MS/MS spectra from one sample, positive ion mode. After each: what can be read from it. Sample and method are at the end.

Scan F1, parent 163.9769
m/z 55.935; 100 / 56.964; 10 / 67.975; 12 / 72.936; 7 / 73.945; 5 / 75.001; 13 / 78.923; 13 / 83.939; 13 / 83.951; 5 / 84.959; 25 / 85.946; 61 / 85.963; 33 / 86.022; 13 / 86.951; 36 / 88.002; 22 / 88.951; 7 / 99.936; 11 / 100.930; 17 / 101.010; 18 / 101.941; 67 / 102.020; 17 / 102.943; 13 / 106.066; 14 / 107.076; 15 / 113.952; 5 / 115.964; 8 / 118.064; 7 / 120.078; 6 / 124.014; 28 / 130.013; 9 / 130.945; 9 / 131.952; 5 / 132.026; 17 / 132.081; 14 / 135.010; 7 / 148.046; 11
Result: Reads as inorganic or metal-containing ion. A better scan would help confirm this. Retention time: 5.8 min.

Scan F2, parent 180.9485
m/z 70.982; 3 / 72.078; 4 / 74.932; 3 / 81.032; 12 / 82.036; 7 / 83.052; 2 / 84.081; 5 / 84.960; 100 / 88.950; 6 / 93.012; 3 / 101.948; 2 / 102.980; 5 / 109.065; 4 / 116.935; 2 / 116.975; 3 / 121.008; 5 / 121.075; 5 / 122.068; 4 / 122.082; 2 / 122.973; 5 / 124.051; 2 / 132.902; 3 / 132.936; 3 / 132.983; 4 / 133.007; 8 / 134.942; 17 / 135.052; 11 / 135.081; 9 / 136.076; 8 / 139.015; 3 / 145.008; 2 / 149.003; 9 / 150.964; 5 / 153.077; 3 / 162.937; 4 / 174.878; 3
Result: Reads as inorganic or metal-containing ion. A better scan would help confirm this. Retention time: 5.8 min.

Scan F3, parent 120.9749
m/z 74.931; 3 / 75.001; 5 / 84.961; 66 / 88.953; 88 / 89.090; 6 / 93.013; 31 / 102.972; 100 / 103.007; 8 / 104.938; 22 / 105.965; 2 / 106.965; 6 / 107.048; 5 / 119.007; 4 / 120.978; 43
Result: Reads as inorganic or metal-containing ion. Retention time: 5.8 min.

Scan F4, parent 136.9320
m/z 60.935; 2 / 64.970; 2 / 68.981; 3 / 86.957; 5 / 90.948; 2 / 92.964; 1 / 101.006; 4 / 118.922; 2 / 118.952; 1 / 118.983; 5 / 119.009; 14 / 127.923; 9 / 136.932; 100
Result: Reads as inorganic or metal-containing ion. A better scan would help confirm this. Retention time: 5.8 min.

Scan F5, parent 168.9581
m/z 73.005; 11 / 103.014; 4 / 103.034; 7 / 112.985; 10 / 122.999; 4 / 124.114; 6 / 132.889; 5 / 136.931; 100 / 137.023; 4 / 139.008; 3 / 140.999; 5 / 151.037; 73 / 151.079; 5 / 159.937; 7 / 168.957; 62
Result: Reads as inorganic or metal-containing ion. A better scan would help confirm this. Retention time: 5.9 min.

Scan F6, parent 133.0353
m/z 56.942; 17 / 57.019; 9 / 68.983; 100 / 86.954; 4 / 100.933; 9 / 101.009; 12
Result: Reads as magnesium adduct ion (MgC3H9O4+). Retention time: 6.0 min.

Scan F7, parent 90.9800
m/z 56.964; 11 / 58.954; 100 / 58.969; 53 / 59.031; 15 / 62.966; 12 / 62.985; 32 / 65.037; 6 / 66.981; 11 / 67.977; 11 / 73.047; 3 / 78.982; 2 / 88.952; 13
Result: Reads as inorganic or metal-containing ion. Retention time: 6.0 min.

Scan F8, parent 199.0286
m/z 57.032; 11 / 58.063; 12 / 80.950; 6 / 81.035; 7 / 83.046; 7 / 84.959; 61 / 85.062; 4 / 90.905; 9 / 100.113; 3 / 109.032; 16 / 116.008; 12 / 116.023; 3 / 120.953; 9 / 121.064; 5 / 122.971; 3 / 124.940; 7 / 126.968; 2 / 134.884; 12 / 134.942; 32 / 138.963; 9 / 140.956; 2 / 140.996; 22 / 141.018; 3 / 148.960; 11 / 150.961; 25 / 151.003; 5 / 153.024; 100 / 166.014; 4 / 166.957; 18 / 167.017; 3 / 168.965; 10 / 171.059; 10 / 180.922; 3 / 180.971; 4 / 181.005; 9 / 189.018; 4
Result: Reads as inorganic or metal-containing ion. A better scan would help confirm this. Retention time: 6.1 min.

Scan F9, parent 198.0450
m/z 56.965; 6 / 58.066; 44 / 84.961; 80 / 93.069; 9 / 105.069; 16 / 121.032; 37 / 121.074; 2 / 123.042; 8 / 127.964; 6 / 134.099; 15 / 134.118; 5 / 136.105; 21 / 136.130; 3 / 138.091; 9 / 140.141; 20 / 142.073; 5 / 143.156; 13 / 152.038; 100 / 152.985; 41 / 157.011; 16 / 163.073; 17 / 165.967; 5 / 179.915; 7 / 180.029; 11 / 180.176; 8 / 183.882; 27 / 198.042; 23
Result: Losses from the precursor: CH2O2 to 152.038. Retention time: 6.2 min.

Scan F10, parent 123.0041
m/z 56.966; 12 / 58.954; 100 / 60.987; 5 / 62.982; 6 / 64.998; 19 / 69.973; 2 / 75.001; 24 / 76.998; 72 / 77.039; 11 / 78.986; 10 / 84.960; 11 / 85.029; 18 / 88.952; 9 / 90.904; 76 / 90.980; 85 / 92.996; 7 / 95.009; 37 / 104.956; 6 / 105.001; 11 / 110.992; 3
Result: Reads as inorganic or metal-containing ion. A better scan would help confirm this. Retention time: 6.3 min.

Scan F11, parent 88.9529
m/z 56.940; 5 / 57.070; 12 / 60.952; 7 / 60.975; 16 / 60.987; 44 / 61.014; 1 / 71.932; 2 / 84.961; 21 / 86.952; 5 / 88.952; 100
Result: Reads as inorganic or metal-containing ion. Retention time: 6.3 min.

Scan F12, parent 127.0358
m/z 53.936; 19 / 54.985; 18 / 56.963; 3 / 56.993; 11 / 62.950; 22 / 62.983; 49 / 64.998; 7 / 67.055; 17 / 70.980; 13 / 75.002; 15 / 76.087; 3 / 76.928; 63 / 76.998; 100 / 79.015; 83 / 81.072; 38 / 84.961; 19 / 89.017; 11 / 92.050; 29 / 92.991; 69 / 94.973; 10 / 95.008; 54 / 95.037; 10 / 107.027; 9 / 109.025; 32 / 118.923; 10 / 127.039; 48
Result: Reads as magnesium adduct ion (MgC3H7N2O2+). A better scan would help confirm this. Retention time: 6.3 min.

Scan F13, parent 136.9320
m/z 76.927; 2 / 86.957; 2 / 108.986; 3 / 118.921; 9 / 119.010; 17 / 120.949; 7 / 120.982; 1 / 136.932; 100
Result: Reads as inorganic or metal-containing ion. Retention time: 6.3 min.

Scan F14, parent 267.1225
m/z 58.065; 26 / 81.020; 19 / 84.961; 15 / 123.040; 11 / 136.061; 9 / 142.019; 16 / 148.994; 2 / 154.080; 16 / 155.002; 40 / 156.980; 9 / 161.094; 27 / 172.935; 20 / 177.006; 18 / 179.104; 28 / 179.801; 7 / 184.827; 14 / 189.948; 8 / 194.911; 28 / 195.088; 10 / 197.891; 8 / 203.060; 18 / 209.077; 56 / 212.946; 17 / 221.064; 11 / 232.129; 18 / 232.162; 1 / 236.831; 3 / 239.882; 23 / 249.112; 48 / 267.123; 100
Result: Best ion formula, uncertain: C12H20NaO5+. The call may need more than this one scan. Retention time: 6.4 min.

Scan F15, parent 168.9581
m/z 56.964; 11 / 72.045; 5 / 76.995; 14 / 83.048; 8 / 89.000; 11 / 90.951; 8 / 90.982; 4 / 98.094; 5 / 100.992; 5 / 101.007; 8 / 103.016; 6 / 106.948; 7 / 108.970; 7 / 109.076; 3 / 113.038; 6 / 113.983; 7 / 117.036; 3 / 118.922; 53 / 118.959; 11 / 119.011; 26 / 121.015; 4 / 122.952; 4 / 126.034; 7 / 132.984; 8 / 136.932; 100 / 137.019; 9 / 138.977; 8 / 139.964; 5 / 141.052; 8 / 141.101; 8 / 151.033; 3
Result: Reads as inorganic or metal-containing ion. Retention time: 6.4 min.

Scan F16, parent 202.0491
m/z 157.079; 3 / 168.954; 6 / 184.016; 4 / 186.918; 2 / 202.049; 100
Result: Best ion formula, uncertain: C9H9NNaO3+. Another ion of the same compound would help confirm this. Retention time: 6.4 min.

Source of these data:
Sample origin: Mus musculus
MS platform: 6545 Q-TOF LC/MS
Treatment: IL-10 engineered extracellular vesicles
Latitude and longitude as deposited: 40.00 N, 83.02 W
Health: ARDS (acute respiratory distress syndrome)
Extract: chloroform-methanol-water (1:3:1)
Material: bronchoalveolar lavage fluid
Project: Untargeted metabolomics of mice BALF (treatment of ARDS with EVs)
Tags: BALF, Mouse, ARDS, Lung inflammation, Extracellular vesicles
